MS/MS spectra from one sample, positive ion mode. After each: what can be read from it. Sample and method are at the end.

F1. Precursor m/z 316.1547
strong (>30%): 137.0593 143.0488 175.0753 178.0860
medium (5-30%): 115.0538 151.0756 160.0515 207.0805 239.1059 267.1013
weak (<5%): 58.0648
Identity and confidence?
[M+H]+ of C18H21NO4; a weak lead is Norreticuline, COc1ccc(CC2NCCc3cc(OC)c(O)cc32)cc1O or something close to it. (p = 0.51). Retention 230 s.
Possible structures for C18H21NO4 [M+H]+ (probability): Norreticuline, COc1ccc(CC2NCCc3cc(OC)c(O)cc32)cc1O 0.34; COc1ccc(CC2CNCc3c2ccc(OC)c3O)cc1O 0.04; nororientaline, COc1cc(CC2NCCc3cc(OC)c(O)cc32)ccc1O 0.04; Norprotosinomenine, COc1ccc(CC2NCCc3cc(O)c(OC)cc32)cc1O 0.04; other 0.54

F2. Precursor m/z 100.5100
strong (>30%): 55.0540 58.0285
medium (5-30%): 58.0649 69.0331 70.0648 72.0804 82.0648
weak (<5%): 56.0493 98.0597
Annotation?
No confident match or formula. Retention 239 s.

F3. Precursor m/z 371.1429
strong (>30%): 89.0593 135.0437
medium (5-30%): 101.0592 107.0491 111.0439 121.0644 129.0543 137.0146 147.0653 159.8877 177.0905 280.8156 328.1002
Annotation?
Formula candidates: C20H23N2O3S+ (80% of fragment height); C14H24N2NaO8+ (85% of fragment height). Top candidate: [M+H]+ of C20H22N2O3S. Small ions: 129.0543 C6H9O3+, 121.0644 C8H9O+, 111.0439 C6H7O2+, 107.0491 C7H7O+, 101.0592 C5H9O2+, 89.0593 C4H9O2+. Commonly read as 89.0593 (polyethylene glycol unit), though other structures fit. Retention 231 s.

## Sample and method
Sample origin: Piper fimbriulatum
Method: Orbitrap ID-X, LC-MS/MS
Study: MZmine-GNPS FBMN-IIMN Workshop Prague 2021 Raw and Processeed Data
MassIVE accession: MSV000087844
